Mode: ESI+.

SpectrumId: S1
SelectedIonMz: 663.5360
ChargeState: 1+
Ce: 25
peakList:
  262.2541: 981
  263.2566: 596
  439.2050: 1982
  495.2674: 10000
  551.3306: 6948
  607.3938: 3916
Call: Composition C39H76KO5+; not identified further. Another ion of the same compound would help confirm this. Some main peaks are unassigned, so the spectrum may be mixed. Eluted at 14.5 min.

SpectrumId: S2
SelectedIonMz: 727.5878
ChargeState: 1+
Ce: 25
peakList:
  81.0709: 88  # C6H9+
  85.1019: 58  # C6H13+
  95.0863: 125  # C7H11+
  109.1018: 90  # C8H13+
  113.0967: 143  # C7H13O+
  181.8883: 128
  181.9076: 77
  423.3485: 145
  425.3633: 304  # C24H50NaO4+
  445.3298: 125
  447.3466: 332  # C26H48NaO4+
  449.3642: 397
  471.3466: 654  # C28H48NaO4+
  575.5040: 511  # C35H68NaO4+
  597.4889: 613  # C37H66NaO4+
  603.5381: 66
  625.5212: 61  # C39H70NaO4+
  659.6179: 641
  727.5877: 10000  # C44H80NaO6+ (precursor)
Call: Best ion formula, uncertain: C44H80NaO6+. Eluted at 14.4 min.

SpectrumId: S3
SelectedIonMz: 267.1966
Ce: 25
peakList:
  81.0709: 4556  # C6H9+
  93.0709: 2227  # C7H9+
  95.0863: 4077  # C7H11+
  97.0655: 1046  # C6H9O+
  97.1024: 1159  # C7H13+
  107.0866: 2104  # C8H11+
  109.1022: 3052  # C8H13+
  119.0862: 2137  # C9H11+
  121.1017: 2429  # C9H13+
  123.0813: 1577  # C8H11O+
  123.1174: 1893  # C9H15+
  125.0971: 1049  # C8H13O+
  133.1020: 2559  # C10H13+
  135.1178: 1753  # C10H15+
  137.0967: 1506  # C9H13O+
  145.1015: 2159  # C11H13+
  147.1176: 1978  # C11H15+
  151.1126: 1506  # C10H15O+
  157.1023: 1055
  161.1332: 1049  # C12H17+
  173.1332: 1743  # C13H17+ (C3H10O3 lost)
  203.1804: 1154  # C15H23+ (CH2O2 + H2O lost)
  213.1649: 1226  # C16H21+ (3 H2O lost)
  221.1911: 2632  # C15H25O+ (CH2O2 lost)
  231.1759: 1288  # C16H23O+ (2 H2O lost)
  239.2020: 2360  # C15H27O2+ (CO lost)
  249.1857: 10000
  267.1982: 8599  # C16H27O3+ (precursor)
Call: Composition C16H27O3+; not identified further. Confidence 1.00. Eluted at 14.4 min.

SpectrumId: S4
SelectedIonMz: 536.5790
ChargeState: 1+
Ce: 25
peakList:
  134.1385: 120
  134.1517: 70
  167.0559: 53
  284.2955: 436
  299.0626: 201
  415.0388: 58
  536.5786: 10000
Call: Likely siloxane background ion. Confidence 0.95. Eluted at 14.4 min.

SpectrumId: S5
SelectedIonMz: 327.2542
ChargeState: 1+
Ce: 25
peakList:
  81.0708: 2915  # C6H9+
  83.0863: 2201  # C6H11+
  85.1022: 871  # C6H13+
  89.0606: 787
  95.0863: 3281  # C7H11+
  97.1020: 1907  # C7H13+
  98.9849: 3501
  99.0815: 932  # C6H11O+
  109.1019: 2573  # C8H13+
  111.1177: 1465  # C8H15+
  121.1018: 1047  # C9H13+
  123.1175: 2211  # C9H15+
  127.1128: 884  # C8H15O+
  129.0552: 1027  # C6H9O3+
  135.1173: 845  # C10H15+
  137.1331: 886  # C10H17+
  141.1284: 822  # C9H17O+
  147.1180: 942  # C11H15+
  174.9926: 1126
  207.2114: 1102
  217.1968: 2111  # C16H25+
  225.2227: 1254  # C15H29O+
  235.2050: 1672
  253.2175: 944  # C16H29O2+ (C3H6O2 lost)
  271.2274: 2900
  277.2171: 1082
  295.2258: 1830
  327.2544: 10000  # C19H35O4+ (precursor)
Call: Composition C19H35O4+; not identified further. This scan alone may not settle the call. Confidence 0.95. Eluted at 14.5 min.

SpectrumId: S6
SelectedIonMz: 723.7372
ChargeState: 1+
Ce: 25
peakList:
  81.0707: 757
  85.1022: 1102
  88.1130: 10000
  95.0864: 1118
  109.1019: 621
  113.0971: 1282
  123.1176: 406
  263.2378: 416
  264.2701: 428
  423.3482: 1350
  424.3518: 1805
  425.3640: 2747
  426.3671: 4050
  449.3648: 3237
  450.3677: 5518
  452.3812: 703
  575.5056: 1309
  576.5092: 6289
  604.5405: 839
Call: By mass alone: 113.0971 C7H13O+, 109.1019 C8H13+, 95.0864 C7H11+, 88.1130 C5H14N+, 85.1022 C6H13+, 81.0707 C6H9+. No formula scored well. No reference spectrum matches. Eluted at 14.4 min.

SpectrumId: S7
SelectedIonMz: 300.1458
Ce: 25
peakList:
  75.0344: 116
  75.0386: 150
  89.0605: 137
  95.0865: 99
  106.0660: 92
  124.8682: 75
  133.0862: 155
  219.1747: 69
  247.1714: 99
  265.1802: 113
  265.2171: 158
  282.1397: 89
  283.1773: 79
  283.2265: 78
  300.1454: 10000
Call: Best ion formula, uncertain: C14H22NO6+. The call may need more than this one scan. Eluted at 14.5 min.

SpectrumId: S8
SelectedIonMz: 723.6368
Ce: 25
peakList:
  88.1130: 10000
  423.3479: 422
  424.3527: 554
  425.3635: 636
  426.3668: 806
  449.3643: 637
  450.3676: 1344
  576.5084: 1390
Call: Best ion formula, uncertain: C44H84NO6+. What was isolated is the M+1 isotope of that ion. Confidence 0.82. The spectrum may be mixed. Eluted at 14.4 min.

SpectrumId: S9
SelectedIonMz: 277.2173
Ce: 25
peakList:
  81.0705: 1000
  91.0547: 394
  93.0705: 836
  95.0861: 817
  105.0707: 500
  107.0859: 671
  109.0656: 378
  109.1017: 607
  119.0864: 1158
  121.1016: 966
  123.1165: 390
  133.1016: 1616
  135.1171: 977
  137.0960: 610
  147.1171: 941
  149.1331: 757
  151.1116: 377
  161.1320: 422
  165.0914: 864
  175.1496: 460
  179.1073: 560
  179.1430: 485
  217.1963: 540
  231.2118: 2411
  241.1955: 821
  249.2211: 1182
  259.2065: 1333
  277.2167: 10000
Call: Mass differences fit CH2O2 to 231.2118, C2H4O2 to 217.1963. By mass alone: 149.1331 C11H17+, 133.1016 C10H13+, 121.1016 C9H13+, 119.0864 C9H11+, 109.1017 C8H13+, 109.0656 C7H9O+, 107.0859 C8H11+, 105.0707 C8H9+, 95.0861 C7H11+, 93.0705 C7H9+, 91.0547 C7H7+, 81.0705 C6H9+. Possible markers: 91.0547 (benzyl or tropylium). No formula scored well. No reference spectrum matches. Eluted at 14.5 min.

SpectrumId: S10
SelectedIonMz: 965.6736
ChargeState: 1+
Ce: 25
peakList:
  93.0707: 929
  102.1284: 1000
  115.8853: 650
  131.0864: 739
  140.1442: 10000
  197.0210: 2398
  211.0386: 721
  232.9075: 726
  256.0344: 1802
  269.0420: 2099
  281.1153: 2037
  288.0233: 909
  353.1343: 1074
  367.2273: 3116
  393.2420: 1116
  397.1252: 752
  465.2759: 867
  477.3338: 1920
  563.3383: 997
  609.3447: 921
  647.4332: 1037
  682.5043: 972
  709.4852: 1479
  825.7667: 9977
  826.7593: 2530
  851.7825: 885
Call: By mass alone: 140.1442 C9H18N+, 131.0864 C10H11+, 102.1284 C6H16N+, 93.0707 C7H9+. No formula scored well. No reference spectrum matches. Eluted at 14.5 min.

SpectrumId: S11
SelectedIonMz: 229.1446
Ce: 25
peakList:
  81.0707: 991  # C6H9+
  83.0865: 497  # C6H11+
  93.0707: 530  # C7H9+
  95.0863: 952  # C7H11+
  109.0656: 646  # C7H9O+
  109.1020: 10000  # C8H13+
  119.0863: 787  # C9H11+
  123.0812: 1173  # C8H11O+
  137.0602: 1240
  137.0971: 773  # C9H13O+ (C3H8O3 lost)
  141.0913: 464  # C8H13O2+ (C4H8O2 lost)
  147.1175: 731  # C11H15+ (CH6O4 lost)
  151.0759: 1008  # C9H11O2+ (C3H10O2 lost)
  155.1078: 1081  # C9H15O2+ (C3H6O2 lost)
  165.0919: 436  # C10H13O2+ (C2H8O2 lost)
  169.0867: 974  # C9H13O3+ (C3H8O lost)
  173.0814: 665  # C8H13O4+ (C4H8 lost)
  173.1180: 4260  # C9H17O3+ (C3H4O lost)
  187.0968: 637
  212.9803: 402
  229.1442: 6865  # C12H21O4+ (precursor)
Call: C12H21O4+; most likely C12H20O4 as [M+H]+. No structure assigned. Confidence 0.76. Eluted at 14.4 min.

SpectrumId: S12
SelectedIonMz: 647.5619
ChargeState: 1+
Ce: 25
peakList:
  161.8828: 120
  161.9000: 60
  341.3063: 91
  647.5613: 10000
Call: Composition C39H76NaO5+; not identified further. This scan alone may not settle the call. Eluted at 14.5 min.

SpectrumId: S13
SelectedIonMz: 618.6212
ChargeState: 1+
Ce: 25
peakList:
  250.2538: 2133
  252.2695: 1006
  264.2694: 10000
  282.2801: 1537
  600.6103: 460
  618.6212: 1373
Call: Composition C41H80NO2+; not identified further. Eluted at 14.4 min.

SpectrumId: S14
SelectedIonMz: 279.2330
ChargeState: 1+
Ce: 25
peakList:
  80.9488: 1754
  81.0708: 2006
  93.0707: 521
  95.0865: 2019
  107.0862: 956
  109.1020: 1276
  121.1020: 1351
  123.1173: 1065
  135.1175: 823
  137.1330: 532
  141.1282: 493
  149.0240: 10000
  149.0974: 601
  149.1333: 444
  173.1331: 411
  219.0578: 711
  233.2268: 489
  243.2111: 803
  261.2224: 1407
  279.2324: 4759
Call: Composition C18H31O2+; not identified further. Possibly formed in the source. The spectrum may be mixed. Eluted at 14.5 min.

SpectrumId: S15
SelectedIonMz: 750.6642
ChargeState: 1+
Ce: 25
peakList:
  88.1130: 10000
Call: Best ion formula, uncertain: C46H88NO6+. This scan alone may not settle the call. Confidence 0.83. Eluted at 14.4 min.

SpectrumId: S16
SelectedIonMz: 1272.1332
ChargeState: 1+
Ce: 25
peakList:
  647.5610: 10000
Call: Best ion formula, uncertain: C78H152NaO10+. Some main peaks are unassigned, so the spectrum may be mixed. Eluted at 14.5 min.

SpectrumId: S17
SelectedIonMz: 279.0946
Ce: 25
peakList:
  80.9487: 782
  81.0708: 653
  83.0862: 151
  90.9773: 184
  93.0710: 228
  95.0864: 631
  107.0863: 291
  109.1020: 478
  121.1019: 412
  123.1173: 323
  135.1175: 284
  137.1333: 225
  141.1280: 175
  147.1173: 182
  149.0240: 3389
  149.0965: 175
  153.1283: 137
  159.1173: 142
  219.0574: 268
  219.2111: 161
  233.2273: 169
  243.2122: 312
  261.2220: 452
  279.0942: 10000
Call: Best ion formula, uncertain: C18H16OP+. This scan alone may not settle the call. The spectrum may be mixed. Eluted at 14.5 min.

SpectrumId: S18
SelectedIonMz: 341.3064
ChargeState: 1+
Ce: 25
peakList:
  81.0707: 1826  # C6H9+
  83.0864: 1814  # C6H11+
  85.1021: 845  # C6H13+
  90.9774: 1043
  95.0865: 2404  # C7H11+
  97.1022: 2214  # C7H13+
  109.1023: 1550  # C8H13+
  111.1178: 1273  # C8H15+
  121.1017: 529  # C9H13+
  123.1177: 1295  # C9H15+
  135.1178: 635  # C10H15+
  141.1278: 561  # C9H17O+
  147.1172: 528  # C11H15+
  151.1490: 509  # C11H19+
  155.1439: 640  # C10H19O+
  163.1494: 534  # C12H19+
  165.1281: 482  # C11H17O+
  235.2428: 641
  245.2279: 1571  # C18H29+ (C3H12O3 lost)
  249.1862: 745
  253.2535: 603
  263.2375: 1840
  267.1960: 688
  281.2484: 1315
  285.2795: 488
  299.2218: 548
  299.2585: 4165
  341.3073: 10000  # C21H41O3+ (precursor)
Call: Composition C21H41O3+; not identified further. Possibly formed in the source. Confidence 0.99. Eluted at 14.5 min.

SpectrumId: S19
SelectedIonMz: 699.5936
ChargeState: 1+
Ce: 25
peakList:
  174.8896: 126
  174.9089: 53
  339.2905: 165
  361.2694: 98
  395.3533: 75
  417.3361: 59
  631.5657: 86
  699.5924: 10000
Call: Composition C43H80NaO5+; not identified further. Another ion of the same compound would help confirm this. Eluted at 14.5 min.

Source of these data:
Mass spectrometer: Thermo Q Exactive Plus Orbitrap
Run type: pooled QC
Method: positive mode, reversed phase C18
Run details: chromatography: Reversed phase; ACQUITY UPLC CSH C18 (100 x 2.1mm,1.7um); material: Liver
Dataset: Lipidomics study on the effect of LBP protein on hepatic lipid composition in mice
